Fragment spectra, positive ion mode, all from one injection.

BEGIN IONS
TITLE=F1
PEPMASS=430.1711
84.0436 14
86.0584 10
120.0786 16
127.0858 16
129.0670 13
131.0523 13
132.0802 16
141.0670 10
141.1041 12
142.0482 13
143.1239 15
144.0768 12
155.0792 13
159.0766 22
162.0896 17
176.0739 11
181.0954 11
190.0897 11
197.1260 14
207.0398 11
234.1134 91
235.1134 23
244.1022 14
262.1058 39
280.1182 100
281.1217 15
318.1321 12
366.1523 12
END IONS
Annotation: Ion formula C19H28NO10+; adduct and structure open. A better scan would help confirm this. It comes off at 77 s.

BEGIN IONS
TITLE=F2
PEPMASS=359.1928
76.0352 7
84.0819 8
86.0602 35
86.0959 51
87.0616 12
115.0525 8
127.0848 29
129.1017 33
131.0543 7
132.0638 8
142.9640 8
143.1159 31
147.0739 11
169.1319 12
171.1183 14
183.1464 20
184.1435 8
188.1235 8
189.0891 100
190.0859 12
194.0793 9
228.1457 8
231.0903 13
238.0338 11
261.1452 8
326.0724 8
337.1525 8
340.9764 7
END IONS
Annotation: Ion C15H27N4O6+, likely [M+H]+ of C15H26N4O6; structure open. Likely class: Carboxylic acids and derivatives. A better scan would help confirm this. (p = 0.93). It comes off at 78 s.
Structure candidates for C15H26N4O6 [M+H]+, most likely first: 0.09 CC(C)CC(NC(=O)CN)C(=O)N1CC(O)CC1C(=O)NCC(=O)O (in silico) | 0.04 CCC(C)C(NC(=O)CN)C(=O)N1CC(O)CC1C(=O)NCC(=O)O (in silico) | 0.87 none of these
Fragment ions: 194.0793 C10H12NO3+ loss of C5H15N3O3 | 190.0859 C11H12NO2+ loss of C4H15N3O4 | 184.1435 C9H18N3O+ loss of C6H9NO5 | 169.1319 C9H17N2O+ loss of C6H10N2O5 | 129.1017 C6H13N2O+ | 86.0959 C5H12N+ | 86.0602 C4H8NO+

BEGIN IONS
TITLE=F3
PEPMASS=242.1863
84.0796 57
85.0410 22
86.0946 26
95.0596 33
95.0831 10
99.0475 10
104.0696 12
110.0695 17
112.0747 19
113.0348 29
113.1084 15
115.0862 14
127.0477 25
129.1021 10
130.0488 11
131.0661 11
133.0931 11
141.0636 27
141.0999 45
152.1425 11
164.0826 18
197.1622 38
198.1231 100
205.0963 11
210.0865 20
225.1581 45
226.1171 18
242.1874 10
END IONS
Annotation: Tentative composition C12H24N3O2+. A better scan would help confirm this. (p = 0.90). It comes off at 78 s.
Structure candidates, most likely first: 0.28 H-Lys-Leu-OH, CC(C)CC(NC(=O)C(N)CCCCN)C(=O)O as [M+H-H2O]+ | 0.04 3-(4-aminobutyl)-6-(2-methylpropyl)piperazine-2,5-dione, CC(C)CC1NC(=O)C(CCCCN)NC1=O as [M+H]+ | 0.68 none of these
Fragment ions: 242.1874 precursor | 225.1581 C12H21N2O2+ loss of NH3 | 198.1231 C9H16N3O2+ loss of C3H8 | 152.1425 C10H18N+ loss of C2H6N2O2 | 129.1021 C6H13N2O+ loss of C6H11NO | 115.0862 C5H11N2O+ loss of C7H13NO | 113.0348 C4H5N2O2+ loss of C8H19N | 112.0747 C6H10NO+ loss of C6H14N2O | 104.0696 C4H10NO2+ loss of C8H14N2 | 95.0596 C5H7N2+ loss of C7H17NO2 | 84.0796 C5H10N+ loss of C7H14N2O2

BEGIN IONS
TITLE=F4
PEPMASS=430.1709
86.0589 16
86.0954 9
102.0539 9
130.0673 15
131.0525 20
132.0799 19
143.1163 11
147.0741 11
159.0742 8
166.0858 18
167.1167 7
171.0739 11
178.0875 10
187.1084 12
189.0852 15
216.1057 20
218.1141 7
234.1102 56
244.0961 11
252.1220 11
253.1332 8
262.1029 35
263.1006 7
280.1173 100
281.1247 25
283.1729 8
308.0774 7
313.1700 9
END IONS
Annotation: Ion C19H28NO10+, likely [M+H]+ of C19H27NO10; structure open. A better scan would help confirm this. (p = 0.91). It comes off at 79 s.
Fragment ions: 281.1247 C14H19NO5+• | 280.1173 C14H18NO5+ loss of C5H10O5 | 252.1220 C13H18NO4+ loss of C6H10O6 | 234.1102 C13H16NO3+ loss of C6H12O7 | 166.0858 C9H12NO2+ | 132.0799 C9H10N+ | 102.0539 C4H8NO2+ | 86.0954 C5H12N+ | 86.0589 C4H8NO+

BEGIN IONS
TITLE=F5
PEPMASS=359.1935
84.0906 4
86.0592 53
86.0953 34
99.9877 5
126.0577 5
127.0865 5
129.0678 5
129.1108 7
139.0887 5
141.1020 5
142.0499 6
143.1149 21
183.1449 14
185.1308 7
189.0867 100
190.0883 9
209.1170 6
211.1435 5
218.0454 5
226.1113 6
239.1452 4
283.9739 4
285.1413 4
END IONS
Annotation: Ion C15H27N4O6+, likely [M+H]+ of C15H26N4O6; structure open. Likely class: Carboxylic acids and derivatives. (p = 0.90). It comes off at 79 s.
Structure candidates for C15H26N4O6 [M+H]+, most likely first: 0.10 CC(C)CC(NC(=O)CN)C(=O)N1CC(O)CC1C(=O)NCC(=O)O (in silico) | 0.04 CCC(C)C(NC(=O)CN)C(=O)N1CC(O)CC1C(=O)NCC(=O)O (in silico) | 0.86 none of these
Fragment ions: 211.1435 C11H19N2O2+ loss of C4H8N2O4 | 209.1170 C12H17O3+ loss of C3H10N4O3 | 189.0867 C7H13N2O4+ loss of C8H14N2O2 | 142.0499 C6H8NO3+ | 141.1020 C7H13N2O+ | 127.0865 C6H11N2O+ | 86.0953 C5H12N+ | 86.0592 C4H8NO+

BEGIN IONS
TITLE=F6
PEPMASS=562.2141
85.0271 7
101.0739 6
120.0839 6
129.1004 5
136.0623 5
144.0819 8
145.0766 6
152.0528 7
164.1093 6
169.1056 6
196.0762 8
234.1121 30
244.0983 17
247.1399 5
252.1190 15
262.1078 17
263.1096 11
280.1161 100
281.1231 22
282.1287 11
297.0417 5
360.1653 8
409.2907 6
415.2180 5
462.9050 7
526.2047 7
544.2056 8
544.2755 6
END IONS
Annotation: Tentative composition C24H36NO14+. A better scan would help confirm this. (p = 0.72). It comes off at 80 s.
Fragment ions: 360.1653 C16H26NO8+ | 281.1231 C11H21O8+ | 280.1161 C14H18NO5+ | 234.1121 C13H16NO3+ | 85.0271 C4H5O2+

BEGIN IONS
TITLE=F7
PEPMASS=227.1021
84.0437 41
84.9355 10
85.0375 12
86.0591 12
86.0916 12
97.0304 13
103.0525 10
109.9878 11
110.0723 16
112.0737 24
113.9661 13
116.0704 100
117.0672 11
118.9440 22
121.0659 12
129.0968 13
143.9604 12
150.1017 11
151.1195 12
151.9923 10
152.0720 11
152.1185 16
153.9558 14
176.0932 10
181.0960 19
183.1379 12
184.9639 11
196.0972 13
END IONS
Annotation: Ion C10H15N2O4+, likely [M+H]+ of C10H14N2O4; structure open. It comes off at 83 s.

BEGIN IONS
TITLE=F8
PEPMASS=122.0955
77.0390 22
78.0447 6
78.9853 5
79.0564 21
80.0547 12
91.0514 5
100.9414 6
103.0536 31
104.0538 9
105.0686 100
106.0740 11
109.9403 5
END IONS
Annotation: Precursor loses NH3 to 105.0686. Small ions: 105.0686 C8H9+, 77.0390 C6H5+. No confident formula. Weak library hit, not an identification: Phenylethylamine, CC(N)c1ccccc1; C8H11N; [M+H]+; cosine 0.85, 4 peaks. It comes off at 85 s.

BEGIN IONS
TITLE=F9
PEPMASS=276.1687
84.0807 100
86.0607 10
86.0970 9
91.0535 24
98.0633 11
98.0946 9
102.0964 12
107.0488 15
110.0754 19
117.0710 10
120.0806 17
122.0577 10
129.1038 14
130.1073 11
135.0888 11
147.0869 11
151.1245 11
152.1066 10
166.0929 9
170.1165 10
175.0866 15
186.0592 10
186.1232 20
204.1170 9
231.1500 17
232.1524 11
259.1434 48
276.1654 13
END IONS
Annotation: Ion C15H22N3O2+, likely [M+H]+ of C15H21N3O2; structure open. A better scan would help confirm this. (p = 0.70). It comes off at 87 s.
Fragment ions: 259.1434 C15H19N2O2+ loss of NH3 | 186.1232 C8H16N3O2+ loss of C7H6 | 175.0866 C10H11N2O+ loss of C5H11NO | 170.1165 C9H16NO2+ loss of C6H6N2 | 152.1066 C9H14NO+ loss of C6H8N2O | 120.0806 C8H10N+ loss of C7H12N2O2 | 107.0488 C7H7O+ loss of C8H15N3O | 91.0535 C7H7+ loss of C8H15N3O2 | 86.0970 C5H12N+ loss of C10H10N2O2 | 84.0807 C5H10N+ loss of C10H12N2O2

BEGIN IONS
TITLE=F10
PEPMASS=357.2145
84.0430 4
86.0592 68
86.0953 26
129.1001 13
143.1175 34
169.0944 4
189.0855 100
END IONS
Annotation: Ion C16H29N4O5+, likely [M+H]+ of C16H28N4O5; structure open. A better scan would help confirm this. (p = 0.77). It comes off at 92 s.
Structure candidates for C16H28N4O5 [M+H]+, most likely first: 0.28 Ile-Pro-Gln, CCC(C)C(N)C(=O)N1CCCC1C(=O)NC(CCC(N)=O)C(=O)O | 0.14 Leu-Pro-Gln, CC(C)CC(N)C(=O)N1CCCC1C(=O)NC(CCC(N)=O)C(=O)O | 0.58 none of these
Fragment ions: 189.0855 C7H13N2O4+ loss of C9H16N2O | 143.1175 C7H15N2O+ | 86.0953 C5H12N+ | 86.0592 C4H8NO+

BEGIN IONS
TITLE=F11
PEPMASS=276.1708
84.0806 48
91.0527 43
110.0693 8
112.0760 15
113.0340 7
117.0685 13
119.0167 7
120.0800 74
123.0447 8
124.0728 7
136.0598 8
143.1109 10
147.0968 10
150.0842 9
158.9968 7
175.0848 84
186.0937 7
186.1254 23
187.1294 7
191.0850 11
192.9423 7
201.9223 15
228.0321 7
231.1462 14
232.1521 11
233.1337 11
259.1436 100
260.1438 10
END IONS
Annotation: Ion C15H22N3O2+, likely [M+H]+ of C15H21N3O2; structure open. (p = 0.82). It comes off at 92 s.
Structure candidates for C15H21N3O2 [M+H]+, most likely first: 0.23 3-(4-aminobutyl)-6-benzylpiperazine-2,5-dione, NCCCCC1NC(=O)C(Cc2ccccc2)NC1=O | 0.03 COc1cc(NC(CCN)C(C)O)c2ncccc2c1 (in silico) | 0.74 none of these
Fragment ions: 259.1436 C15H19N2O2+ loss of NH3 | 175.0848 C10H11N2O+ loss of C5H11NO | 120.0800 C8H10N+ loss of C7H12N2O2 | 117.0685 C9H9+ loss of C6H13N3O2 | 113.0340 C4H5N2O2+ loss of C11H17N | 112.0760 C6H10NO+ loss of C9H12N2O | 84.0806 C5H10N+ loss of C10H12N2O2

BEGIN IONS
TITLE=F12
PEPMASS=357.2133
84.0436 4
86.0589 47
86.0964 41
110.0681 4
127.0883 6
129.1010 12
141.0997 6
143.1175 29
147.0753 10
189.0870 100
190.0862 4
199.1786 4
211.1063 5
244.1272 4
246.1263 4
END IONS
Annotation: [M+H]+ of C16H28N4O5; a weak lead is Ile-Pro-Gln, CCC(C)C(N)C(=O)N1CCCC1C(=O)NC(CCC(N)=O)C(=O)O or something close to it. A better scan would help confirm this. (p = 0.52). It comes off at 93 s.
Structure candidates for C16H28N4O5 [M+H]+, most likely first: 0.31 Ile-Pro-Gln, CCC(C)C(N)C(=O)N1CCCC1C(=O)NC(CCC(N)=O)C(=O)O | 0.16 Leu-Pro-Gln, CC(C)CC(N)C(=O)N1CCCC1C(=O)NC(CCC(N)=O)C(=O)O | 0.53 none of these
Fragment ions: 244.1272 C10H18N3O4+ loss of C6H11NO | 211.1063 C10H15N2O3+ loss of C6H14N2O2 | 199.1786 C11H23N2O+ loss of C5H6N2O4 | 190.0862 C11H12NO2+ loss of C5H17N3O3 | 189.0870 C7H13N2O4+ loss of C9H16N2O | 147.0753 C5H11N2O3+ | 143.1175 C7H15N2O+ | 129.1010 C6H13N2O+ | 86.0964 C5H12N+ | 86.0589 C4H8NO+ | 84.0436 C4H6NO+

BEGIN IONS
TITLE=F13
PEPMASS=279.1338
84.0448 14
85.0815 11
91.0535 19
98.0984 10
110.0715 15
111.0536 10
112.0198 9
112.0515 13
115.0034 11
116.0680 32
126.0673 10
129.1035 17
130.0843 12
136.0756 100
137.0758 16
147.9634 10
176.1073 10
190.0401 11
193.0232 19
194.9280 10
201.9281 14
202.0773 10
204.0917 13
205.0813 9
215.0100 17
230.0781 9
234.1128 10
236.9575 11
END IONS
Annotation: Tentative composition C14H19N2O4+. It comes off at 99 s.

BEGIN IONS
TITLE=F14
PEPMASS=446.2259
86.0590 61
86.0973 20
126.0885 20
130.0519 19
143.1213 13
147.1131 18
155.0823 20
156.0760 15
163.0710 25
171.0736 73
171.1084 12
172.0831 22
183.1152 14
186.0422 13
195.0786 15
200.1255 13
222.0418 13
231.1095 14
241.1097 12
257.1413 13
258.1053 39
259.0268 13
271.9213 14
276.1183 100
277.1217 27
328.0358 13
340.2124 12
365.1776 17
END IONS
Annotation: Ion C18H32N5O8+, likely [M+H]+ of C18H31N5O8; structure open. A better scan would help confirm this. (p = 0.73). It comes off at 99 s.
Fragment ions: 276.1183 C10H18N3O6+ loss of C8H14N2O2 | 257.1413 C16H19NO2+• | 241.1097 C15H15NO2+• | 195.0786 C14H11O+ | 186.0422 C10H6N2O2+• | 183.1152 C14H15+ | 171.0736 C5H9N5O2+• | 163.0710 C5H11N2O4+ | 156.0760 C6H10N3O2+ | 130.0519 C8H6N2+• | 86.0590 C4H8NO+

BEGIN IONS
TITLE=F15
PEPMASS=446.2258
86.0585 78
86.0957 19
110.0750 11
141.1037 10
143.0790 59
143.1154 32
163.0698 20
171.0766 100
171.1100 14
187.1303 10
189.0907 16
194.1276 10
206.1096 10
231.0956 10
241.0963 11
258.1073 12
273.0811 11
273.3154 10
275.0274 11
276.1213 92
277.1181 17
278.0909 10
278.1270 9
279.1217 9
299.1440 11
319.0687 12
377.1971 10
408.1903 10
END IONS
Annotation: Ion C18H32N5O8+, likely [M+H]+ of C18H31N5O8; structure open. A better scan would help confirm this. (p = 0.84). It comes off at 104 s.
Fragment ions: 299.1440 C10H23N2O8+ loss of C8H9N3 | 279.1217 C15H19O5+ loss of C3H13N5O3 | 276.1213 C15H18NO4+ loss of C3H14N4O4 | 273.0811 C9H13N4O6+ loss of C9H19NO2 | 258.1073 C10H16N3O5+ loss of C8H16N2O3 | 241.0963 C14H13N2O2+ | 231.0956 C9H15N2O5+ | 194.1276 C10H16N3O+ | 189.0907 C12H13O2+ | 171.0766 C7H11N2O3+ | 163.0698 C5H11N2O4+ | 86.0957 C5H12N+

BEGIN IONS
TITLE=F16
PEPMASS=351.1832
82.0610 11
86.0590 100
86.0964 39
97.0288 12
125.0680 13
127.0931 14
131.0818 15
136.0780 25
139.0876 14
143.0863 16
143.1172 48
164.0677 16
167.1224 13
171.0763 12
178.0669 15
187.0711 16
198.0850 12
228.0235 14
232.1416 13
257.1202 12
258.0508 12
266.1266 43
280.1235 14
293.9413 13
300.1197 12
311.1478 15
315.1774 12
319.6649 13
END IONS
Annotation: Tentative composition C19H28ClN2O2+. A better scan would help confirm this. Much of the strong signal is not assigned to this ion. It comes off at 105 s.

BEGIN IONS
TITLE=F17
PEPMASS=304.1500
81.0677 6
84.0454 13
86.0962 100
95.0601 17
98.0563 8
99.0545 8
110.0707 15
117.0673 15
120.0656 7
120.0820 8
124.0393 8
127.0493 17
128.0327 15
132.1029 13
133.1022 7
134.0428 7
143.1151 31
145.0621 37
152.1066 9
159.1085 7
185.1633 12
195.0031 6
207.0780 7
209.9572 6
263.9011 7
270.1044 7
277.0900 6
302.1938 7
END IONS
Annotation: Tentative composition C12H22N3O6+. (p = 0.52). It comes off at 114 s.
Structure candidates for C12H21N3O6 [M+H]+, most likely first: 0.21 Gly-Asp-Leu, CC(C)CC(NC(=O)C(CC(=O)O)NC(=O)CN)C(=O)O | 0.06 Asp-Gly-Leu, CC(C)CC(NC(=O)CNC(=O)C(N)CC(=O)O)C(=O)O | 0.04 Gly-Asp-Ile, CCC(C)C(NC(=O)C(CC(=O)O)NC(=O)CN)C(=O)O | 0.04 Asp-Gly-Ile, CCC(C)C(NC(=O)CNC(=O)C(N)CC(=O)O)C(=O)O | 0.03 Leu-Gly-Asp, CC(C)CC(N)C(=O)NCC(=O)NC(CC(=O)O)C(=O)O | 0.62 none of these
Fragment ions: 185.1633 C10H21N2O+ loss of C2HNO5 | 152.1066 C9H14NO+ loss of C3H8N2O5 | 145.0621 C8H7N3+• | 128.0327 C5H6NO3+ loss of C7H16N2O3 | 127.0493 C5H7N2O2+ loss of C7H15NO4 | 124.0393 C6H6NO2+ loss of C6H16N2O4 | 120.0656 C4H10NO3+ loss of C8H12N2O3 | 110.0707 C5H8N3+ loss of C7H14O6 | 99.0545 C4H7N2O+ | 95.0601 C5H7N2+ | 86.0962 C5H12N+

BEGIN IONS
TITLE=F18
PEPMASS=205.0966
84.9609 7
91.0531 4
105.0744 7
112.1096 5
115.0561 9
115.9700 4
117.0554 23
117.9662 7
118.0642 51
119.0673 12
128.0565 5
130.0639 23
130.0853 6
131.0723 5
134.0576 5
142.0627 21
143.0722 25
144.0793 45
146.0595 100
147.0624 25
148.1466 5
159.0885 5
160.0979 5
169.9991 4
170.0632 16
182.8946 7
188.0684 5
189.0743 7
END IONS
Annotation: Ion C11H13N2O2+, likely [M+H]+ of C11H12N2O2; structure open. A better scan would help confirm this. (p = 0.78). It comes off at 119 s.
Structure candidates for C11H12N2O2 [M+H]+, most likely first: 0.25 Tryptophan, NC(Cc1c[nH]c2ccccc12)C(=O)O | 0.03 2-amino-2-(1-methylindol-3-yl)acetic acid, Cn1cc(C(N)C(=O)O)c2ccccc21 | 0.72 none of these
Fragment ions: 146.0595 C9H8NO+ loss of C2H5NO | 144.0793 C10H10N+ loss of CH3NO2 | 143.0722 C10H9N+• | 130.0639 C9H8N+ loss of C2H5NO2 | 118.0642 C8H8N+ loss of C3H5NO2 | 91.0531 C7H7+ loss of C4H6N2O2

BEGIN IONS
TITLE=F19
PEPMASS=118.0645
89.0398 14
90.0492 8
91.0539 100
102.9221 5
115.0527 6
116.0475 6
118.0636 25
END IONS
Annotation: Ion formula C8H8N+; adduct and structure open. A better scan would help confirm this. (p = 0.94). It comes off at 122 s.
Fragment ions: 118.0636 precursor | 91.0539 C7H7+ loss of HCN

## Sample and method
Species: Cutibacterium acnes
Acquired on: maXis
Preparation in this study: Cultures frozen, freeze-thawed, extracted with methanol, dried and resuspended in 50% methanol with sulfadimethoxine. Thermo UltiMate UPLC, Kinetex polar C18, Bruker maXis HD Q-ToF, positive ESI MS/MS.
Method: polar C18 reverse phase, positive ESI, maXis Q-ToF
Extract: methanol
Medium: fecal culture medium with bile salts
Time: 72 h anaerobic incubation
Strain: Propionibacterium acnes HL110PA1
Material: bacterial culture
Study: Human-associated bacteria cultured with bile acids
